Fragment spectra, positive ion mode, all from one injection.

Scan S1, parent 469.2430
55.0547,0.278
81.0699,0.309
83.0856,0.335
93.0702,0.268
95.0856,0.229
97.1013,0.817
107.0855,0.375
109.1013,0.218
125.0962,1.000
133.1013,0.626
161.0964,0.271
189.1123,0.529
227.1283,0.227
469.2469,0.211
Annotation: Tentative composition C24H37O9+. Confidence 0.57. Retention time: 5.7 min.
Assigned peaks: 469.2469: C24H37O9+ (precursor) | 227.1283: C12H19O4+ | 189.1123: C9H17O4+ | 161.0964: C11H13O+ | 133.1013: C10H13+ | 125.0962: C8H13O+ | 109.1013: C8H13+ | 107.0855: C8H11+ | 97.1013: C7H13+ | 95.0856: C7H11+ | 93.0702: C7H9+ | 83.0856: C6H11+ | 81.0699: C6H9+ | 55.0547: C4H7+

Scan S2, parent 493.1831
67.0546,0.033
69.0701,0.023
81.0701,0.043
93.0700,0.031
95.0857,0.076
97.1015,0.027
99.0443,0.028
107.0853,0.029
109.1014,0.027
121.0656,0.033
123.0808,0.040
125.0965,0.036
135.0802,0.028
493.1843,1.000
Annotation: Likely formula C26H30O8 ([M+Na]+, ion C26H30NaO8+). Confidence 0.71. Retention time: 5.6 min.
Assigned peaks: 493.1843: C26H30NaO8+ (precursor) | 135.0802: C9H11O+ | 125.0965: C8H13O+ | 123.0808: C8H11O+ | 121.0656: C8H9O+ | 109.1014: C8H13+ | 107.0853: C8H11+ | 99.0443: C5H7O2+ | 97.1015: C7H13+ | 95.0857: C7H11+ | 93.0700: C7H9+ | 81.0701: C6H9+ | 69.0701: C5H9+ | 67.0546: C5H7+

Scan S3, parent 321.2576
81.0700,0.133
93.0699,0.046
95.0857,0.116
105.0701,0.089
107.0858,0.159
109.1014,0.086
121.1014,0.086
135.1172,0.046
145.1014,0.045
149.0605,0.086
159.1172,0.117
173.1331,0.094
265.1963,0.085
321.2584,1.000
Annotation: Tentative composition C24H33+. Confidence 0.56. Retention time: 5.8 min.
Assigned peaks: 321.2584: C24H33+ (precursor) | 265.1963: C20H25+ (loss of C4H8) | 173.1331: C13H17+ | 159.1172: C12H15+ | 145.1014: C11H13+ | 135.1172: C10H15+ | 121.1014: C9H13+ | 109.1014: C8H13+ | 107.0858: C8H11+ | 105.0701: C8H9+ | 95.0857: C7H11+ | 93.0699: C7H9+ | 81.0700: C6H9+

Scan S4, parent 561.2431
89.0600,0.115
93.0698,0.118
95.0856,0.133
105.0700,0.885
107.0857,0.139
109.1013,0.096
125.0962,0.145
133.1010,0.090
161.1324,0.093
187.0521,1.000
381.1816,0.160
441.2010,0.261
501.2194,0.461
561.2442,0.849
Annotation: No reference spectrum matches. No formula scored well. Losses from the precursor: C6H12O6 to 381.1816. Small ions: 161.1324 C12H17+, 133.1010 C10H13+, 125.0962 C8H13O+, 109.1013 C8H13+, 107.0857 C8H11+, 105.0700 C8H9+, 95.0856 C7H11+, 93.0698 C7H9+, 89.0600 C4H9O2+. Retention time: 5.7 min.

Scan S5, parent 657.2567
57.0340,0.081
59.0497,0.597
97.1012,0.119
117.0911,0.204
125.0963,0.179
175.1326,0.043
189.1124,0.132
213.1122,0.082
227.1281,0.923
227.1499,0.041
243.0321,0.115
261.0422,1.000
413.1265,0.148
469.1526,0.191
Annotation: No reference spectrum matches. No formula scored well. Small ions: 125.0963 C8H13O+, 117.0911 C6H13O2+, 97.1012 C7H13+, 59.0497 C3H7O+, 57.0340 C3H5O+. Retention time: 5.6 min.

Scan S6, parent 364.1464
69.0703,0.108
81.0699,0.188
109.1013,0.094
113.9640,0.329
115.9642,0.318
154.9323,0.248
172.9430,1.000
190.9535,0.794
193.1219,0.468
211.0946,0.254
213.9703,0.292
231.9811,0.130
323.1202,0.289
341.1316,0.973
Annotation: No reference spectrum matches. No formula scored well. Small ions: 109.1013 C8H13+, 81.0699 C6H9+, 69.0703 C5H9+. Retention time: 5.7 min.

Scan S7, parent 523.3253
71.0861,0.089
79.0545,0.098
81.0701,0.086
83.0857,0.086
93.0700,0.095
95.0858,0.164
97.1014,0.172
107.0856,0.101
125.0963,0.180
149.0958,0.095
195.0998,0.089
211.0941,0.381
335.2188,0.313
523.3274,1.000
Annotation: Tentative composition C29H47O8+. This spectrum alone may not be enough to confirm it. Confidence 0.56. Retention time: 5.7 min.
Assigned peaks: 523.3274: C29H47O8+ (precursor) | 149.0958: C10H13O+ | 125.0963: C8H13O+ | 107.0856: C8H11+ | 97.1014: C7H13+ | 95.0858: C7H11+ | 93.0700: C7H9+ | 83.0857: C6H11+ | 81.0701: C6H9+ | 79.0545: C6H7+ | 71.0861: C5H11+

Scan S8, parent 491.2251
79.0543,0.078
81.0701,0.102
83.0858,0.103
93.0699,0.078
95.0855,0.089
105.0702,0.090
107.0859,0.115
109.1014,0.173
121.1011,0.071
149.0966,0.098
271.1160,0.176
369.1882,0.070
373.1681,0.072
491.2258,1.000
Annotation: Tentative composition C24H36NaO9+. Confidence 0.80. Retention time: 5.8 min.
Assigned peaks: 491.2258: C24H36NaO9+ (precursor) | 369.1882: C17H30NaO7+ | 271.1160: C11H20NaO6+ | 149.0966: C10H13O+ | 121.1011: C9H13+ | 109.1014: C8H13+ | 107.0859: C8H11+ | 105.0702: C8H9+ | 95.0855: C7H11+ | 93.0699: C7H9+ | 83.0858: C6H11+ | 81.0701: C6H9+ | 79.0543: C6H7+

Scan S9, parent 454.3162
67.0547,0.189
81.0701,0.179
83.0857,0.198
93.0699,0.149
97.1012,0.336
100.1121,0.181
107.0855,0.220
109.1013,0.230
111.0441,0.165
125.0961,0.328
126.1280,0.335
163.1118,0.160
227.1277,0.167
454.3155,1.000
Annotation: Tentative composition C25H44NO6+. Confidence 0.77. Retention time: 5.6 min.
Assigned peaks: 454.3155: C25H44NO6+ (precursor) | 227.1277: C12H19O4+ | 163.1118: C11H15O+ | 126.1280: C8H16N+ | 125.0961: C8H13O+ | 111.0441: C6H7O2+ | 109.1013: C8H13+ | 107.0855: C8H11+ | 100.1121: C6H14N+ | 97.1012: C7H13+ | 93.0699: C7H9+ | 83.0857: C6H11+ | 81.0701: C6H9+ | 67.0547: C5H7+

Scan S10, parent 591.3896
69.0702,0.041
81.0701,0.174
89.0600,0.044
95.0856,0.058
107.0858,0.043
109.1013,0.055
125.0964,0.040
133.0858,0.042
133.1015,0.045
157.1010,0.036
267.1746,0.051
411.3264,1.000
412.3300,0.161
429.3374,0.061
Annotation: Tentative composition C34H55O8+. Confidence 0.59. Retention time: 5.7 min.
Assigned peaks: 429.3374: C28H45O3+ | 411.3264: C28H43O2+ | 267.1746: C19H23O+ | 133.1015: C10H13+ | 109.1013: C8H13+ | 107.0858: C8H11+ | 95.0856: C7H11+ | 81.0701: C6H9+ | 69.0702: C5H9+

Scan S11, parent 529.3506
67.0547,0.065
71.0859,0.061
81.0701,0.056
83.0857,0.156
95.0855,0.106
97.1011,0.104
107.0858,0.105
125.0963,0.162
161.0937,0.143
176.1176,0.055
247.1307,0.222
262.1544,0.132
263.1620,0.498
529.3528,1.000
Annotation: Tentative composition C30H50NaO6+. This ion alone may not settle the call. Confidence 0.58. Retention time: 5.7 min.
Assigned peaks: 529.3528: C30H50NaO6+ (precursor) | 263.1620: C14H24NaO3+ | 247.1307: C13H20NaO3+ | 161.0937: C9H14NaO+ | 125.0963: C8H13O+ | 107.0858: C8H11+ | 97.1011: C7H13+ | 95.0855: C7H11+ | 83.0857: C6H11+ | 81.0701: C6H9+ | 71.0859: C5H11+ | 67.0547: C5H7+

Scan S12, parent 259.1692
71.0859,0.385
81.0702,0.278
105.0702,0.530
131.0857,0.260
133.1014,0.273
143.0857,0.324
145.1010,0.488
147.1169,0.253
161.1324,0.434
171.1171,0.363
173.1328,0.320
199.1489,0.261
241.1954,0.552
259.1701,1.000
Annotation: Composition C17H23O2+; not identified further. Confidence 1.00. Retention time: 5.7 min.
Assigned peaks: 259.1701: C17H23O2+ (precursor) | 199.1489: C15H19+ (loss of C2H4O2) | 173.1328: C13H17+ (loss of C4H6O2) | 171.1171: C13H15+ (loss of C4H8O2) | 161.1324: C12H17+ (loss of C5H6O2) | 147.1169: C11H15+ | 145.1010: C11H13+ | 143.0857: C11H11+ | 133.1014: C10H13+ | 131.0857: C10H11+ | 105.0702: C8H9+ | 81.0702: C6H9+ | 71.0859: C5H11+

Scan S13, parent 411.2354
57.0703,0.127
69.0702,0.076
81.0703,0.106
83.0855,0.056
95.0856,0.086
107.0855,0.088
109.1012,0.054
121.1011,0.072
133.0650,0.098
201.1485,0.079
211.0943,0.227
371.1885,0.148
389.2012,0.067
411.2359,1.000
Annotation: Tentative composition C20H36NaO7+. Retention time: 5.9 min.
Assigned peaks: 411.2359: C20H36NaO7+ (precursor) | 211.0943: C9H16NaO4+ | 201.1485: C11H21O3+ | 133.0650: C9H9O+ | 121.1011: C9H13+ | 109.1012: C8H13+ | 107.0855: C8H11+ | 95.0856: C7H11+ | 83.0855: C6H11+ | 81.0703: C6H9+ | 69.0702: C5H9+ | 57.0703: C4H9+

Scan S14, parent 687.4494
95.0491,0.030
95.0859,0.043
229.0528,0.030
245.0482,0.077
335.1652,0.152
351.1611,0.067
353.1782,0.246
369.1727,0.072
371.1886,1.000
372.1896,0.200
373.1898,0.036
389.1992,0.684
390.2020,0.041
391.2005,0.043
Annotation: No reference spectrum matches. Candidate ion formulas, none certain: C39H64N2O6P+ 0.10. Retention time: 5.9 min.

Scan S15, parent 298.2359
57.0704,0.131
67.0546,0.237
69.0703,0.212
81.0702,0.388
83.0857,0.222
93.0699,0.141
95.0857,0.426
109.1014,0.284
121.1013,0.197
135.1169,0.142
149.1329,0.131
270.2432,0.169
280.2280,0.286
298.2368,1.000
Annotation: Tentative composition C17H32NO3+. Confidence 0.80. Retention time: 5.7 min.
Assigned peaks: 298.2368: C17H32NO3+ (precursor) | 280.2280: C17H30NO2+ (loss of H2O) | 270.2432: C16H32NO2+ (loss of CO) | 149.1329: C11H17+ | 135.1169: C10H15+ | 121.1013: C9H13+ | 109.1014: C8H13+ | 95.0857: C7H11+ | 93.0699: C7H9+ | 83.0857: C6H11+ | 81.0702: C6H9+ | 69.0703: C5H9+ | 67.0546: C5H7+ | 57.0704: C4H9+

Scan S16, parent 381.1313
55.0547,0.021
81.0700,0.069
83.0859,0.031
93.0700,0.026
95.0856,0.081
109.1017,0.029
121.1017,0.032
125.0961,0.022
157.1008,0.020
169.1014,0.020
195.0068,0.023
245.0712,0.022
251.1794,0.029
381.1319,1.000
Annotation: Tentative composition C20H22NaO6+. Confidence 0.81. Retention time: 5.6 min.
Assigned peaks: 381.1319: C20H22NaO6+ (precursor) | 169.1014: C13H13+ | 157.1008: C12H13+ | 125.0961: C8H13O+ | 121.1017: C9H13+ | 109.1017: C8H13+ | 95.0856: C7H11+ | 93.0700: C7H9+ | 83.0859: C6H11+ | 81.0700: C6H9+ | 55.0547: C4H7+

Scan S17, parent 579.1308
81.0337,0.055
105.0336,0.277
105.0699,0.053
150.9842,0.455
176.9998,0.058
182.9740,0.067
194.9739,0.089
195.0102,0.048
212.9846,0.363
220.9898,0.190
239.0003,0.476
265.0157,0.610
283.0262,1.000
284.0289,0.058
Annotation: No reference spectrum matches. No formula scored well. Small ions: 105.0699 C8H9+, 81.0337 C5H5O+. Retention time: 5.8 min.

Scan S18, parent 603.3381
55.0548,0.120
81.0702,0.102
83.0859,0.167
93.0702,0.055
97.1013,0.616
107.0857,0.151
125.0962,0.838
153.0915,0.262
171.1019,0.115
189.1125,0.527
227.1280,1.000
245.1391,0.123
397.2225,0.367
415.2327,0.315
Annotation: Tentative composition C30H51O12+. Retention time: 5.6 min.
Assigned peaks: 415.2327: C21H35O8+ | 397.2225: C21H33O7+ | 245.1391: C12H21O5+ | 227.1280: C12H19O4+ | 189.1125: C9H17O4+ | 171.1019: C9H15O3+ | 153.0915: C9H13O2+ | 125.0962: C8H13O+ | 107.0857: C8H11+ | 97.1013: C7H13+ | 93.0702: C7H9+ | 83.0859: C6H11+ | 81.0702: C6H9+ | 55.0548: C4H7+

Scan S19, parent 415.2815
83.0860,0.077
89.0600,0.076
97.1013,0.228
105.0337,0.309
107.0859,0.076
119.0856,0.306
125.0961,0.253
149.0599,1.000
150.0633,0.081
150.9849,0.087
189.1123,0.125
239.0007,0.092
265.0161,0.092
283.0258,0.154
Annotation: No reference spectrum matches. Candidate ion formulas, none certain: C24H40NaO4+ 0.27. Small ions: 125.0961 C8H13O+, 119.0856 C9H11+, 107.0859 C8H11+, 97.1013 C7H13+, 89.0600 C4H9O2+, 83.0860 C6H11+. Retention time: 5.8 min.

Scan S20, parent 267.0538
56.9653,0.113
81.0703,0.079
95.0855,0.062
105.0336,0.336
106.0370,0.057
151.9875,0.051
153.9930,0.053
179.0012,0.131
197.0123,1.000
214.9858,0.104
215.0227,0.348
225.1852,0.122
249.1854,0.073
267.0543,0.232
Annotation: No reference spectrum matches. No formula scored well. Small ions: 95.0855 C7H11+, 81.0703 C6H9+. Retention time: 5.8 min.

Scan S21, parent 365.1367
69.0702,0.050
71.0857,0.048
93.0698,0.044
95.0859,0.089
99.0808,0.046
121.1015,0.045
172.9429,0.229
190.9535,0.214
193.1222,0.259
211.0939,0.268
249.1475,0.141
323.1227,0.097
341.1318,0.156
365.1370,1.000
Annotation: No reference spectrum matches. No formula scored well. Small ions: 121.1015 C9H13+, 99.0808 C6H11O+, 95.0859 C7H11+, 93.0698 C7H9+, 71.0857 C5H11+, 69.0702 C5H9+. Retention time: 5.7 min.

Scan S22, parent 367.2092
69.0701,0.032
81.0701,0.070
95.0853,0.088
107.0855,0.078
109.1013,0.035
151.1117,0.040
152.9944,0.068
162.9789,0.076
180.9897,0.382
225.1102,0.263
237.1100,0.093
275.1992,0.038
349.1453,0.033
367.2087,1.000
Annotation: Tentative composition C18H32NaO6+. Confidence 0.59. Retention time: 5.7 min.
Assigned peaks: 367.2087: C18H32NaO6+ (precursor) | 275.1992: C16H28NaO2+ (loss of C2H4O4) | 237.1100: C11H18NaO4+ | 225.1102: C10H18NaO4+ | 151.1117: C10H15O+ | 109.1013: C8H13+ | 107.0855: C8H11+ | 95.0853: C7H11+ | 81.0701: C6H9+ | 69.0701: C5H9+

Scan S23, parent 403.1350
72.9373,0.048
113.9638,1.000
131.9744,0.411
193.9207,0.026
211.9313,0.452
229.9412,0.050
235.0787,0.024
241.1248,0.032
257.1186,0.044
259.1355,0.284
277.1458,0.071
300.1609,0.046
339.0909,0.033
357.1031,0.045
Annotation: Reads as iron adduct ion (FeC16H31N2O4S+). Confidence 0.83. Retention time: 5.7 min.

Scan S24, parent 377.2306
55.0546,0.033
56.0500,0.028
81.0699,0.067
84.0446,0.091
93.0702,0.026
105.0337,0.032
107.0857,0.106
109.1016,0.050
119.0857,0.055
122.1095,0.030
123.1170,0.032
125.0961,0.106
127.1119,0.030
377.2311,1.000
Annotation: Tentative composition C22H33O5+. A better scan would help confirm this. Confidence 0.81. Retention time: 5.7 min.
Assigned peaks: 377.2311: C22H33O5+ (precursor) | 127.1119: C8H15O+ | 125.0961: C8H13O+ | 123.1170: C9H15+ | 119.0857: C9H11+ | 109.1016: C8H13+ | 107.0857: C8H11+ | 105.0337: C7H5O+ | 93.0702: C7H9+ | 81.0699: C6H9+ | 55.0546: C4H7+

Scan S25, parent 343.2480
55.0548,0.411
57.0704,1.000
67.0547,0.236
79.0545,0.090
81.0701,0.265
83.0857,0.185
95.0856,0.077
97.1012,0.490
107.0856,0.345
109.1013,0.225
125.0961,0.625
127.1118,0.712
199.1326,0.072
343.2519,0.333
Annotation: Tentative composition C19H35O5+. Retention time: 5.7 min.
Assigned peaks: 343.2519: C19H35O5+ (precursor) | 199.1326: C11H19O3+ | 127.1118: C8H15O+ | 125.0961: C8H13O+ | 109.1013: C8H13+ | 107.0856: C8H11+ | 97.1012: C7H13+ | 95.0856: C7H11+ | 83.0857: C6H11+ | 81.0701: C6H9+ | 79.0545: C6H7+ | 67.0547: C5H7+ | 57.0704: C4H9+ | 55.0548: C4H7+

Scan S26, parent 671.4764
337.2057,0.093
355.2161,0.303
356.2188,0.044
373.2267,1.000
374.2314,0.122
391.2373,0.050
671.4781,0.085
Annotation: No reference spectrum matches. Candidate ion formulas, none certain: C36H68N2O7P+ 0.21. Retention time: 5.9 min.

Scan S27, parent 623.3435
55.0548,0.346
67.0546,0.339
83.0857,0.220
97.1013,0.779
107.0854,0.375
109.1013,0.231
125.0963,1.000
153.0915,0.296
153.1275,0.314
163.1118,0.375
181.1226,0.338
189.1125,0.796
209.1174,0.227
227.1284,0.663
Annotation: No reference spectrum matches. Candidate ion formulas, none certain: C33H51O11+ 0.38. Small ions: 163.1118 C11H15O+, 153.1275 C10H17O+, 153.0915 C9H13O2+, 125.0963 C8H13O+, 109.1013 C8H13+, 107.0854 C8H11+, 97.1013 C7H13+, 83.0857 C6H11+, 67.0546 C5H7+, 55.0548 C4H7+. Retention time: 5.6 min.

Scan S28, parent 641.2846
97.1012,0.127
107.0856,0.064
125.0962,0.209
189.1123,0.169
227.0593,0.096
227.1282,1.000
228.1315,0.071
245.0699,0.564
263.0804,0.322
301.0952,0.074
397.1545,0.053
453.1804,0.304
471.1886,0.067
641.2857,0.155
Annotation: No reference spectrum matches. No formula scored well. Small ions: 125.0962 C8H13O+, 107.0856 C8H11+, 97.1012 C7H13+. Retention time: 5.6 min.

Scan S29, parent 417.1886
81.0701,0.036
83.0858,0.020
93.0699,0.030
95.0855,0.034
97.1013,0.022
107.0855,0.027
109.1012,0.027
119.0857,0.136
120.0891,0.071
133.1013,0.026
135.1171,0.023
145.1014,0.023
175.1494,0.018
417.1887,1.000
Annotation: Tentative composition C21H30NaO7+. Confidence 0.82. Retention time: 5.7 min.
Assigned peaks: 417.1887: C21H30NaO7+ (precursor) | 145.1014: C11H13+ | 135.1171: C10H15+ | 133.1013: C10H13+ | 119.0857: C9H11+ | 109.1012: C8H13+ | 107.0855: C8H11+ | 97.1013: C7H13+ | 95.0855: C7H11+ | 93.0699: C7H9+ | 83.0858: C6H11+ | 81.0701: C6H9+

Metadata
Species: Homo sapiens
Instrument: Q Exactive
Preparation in this study: Swabs extracted with 100% water, 50% or 90% ethanol, or 50% or 90% methanol; C18 reversed-phase UHPLC, Q Exactive, positive mode LC-MS/MS.
Extract: 50% ethanol
Swab type: S3
Method: C18 RP-UHPLC Q Exactive positive
Material: feces
Dataset: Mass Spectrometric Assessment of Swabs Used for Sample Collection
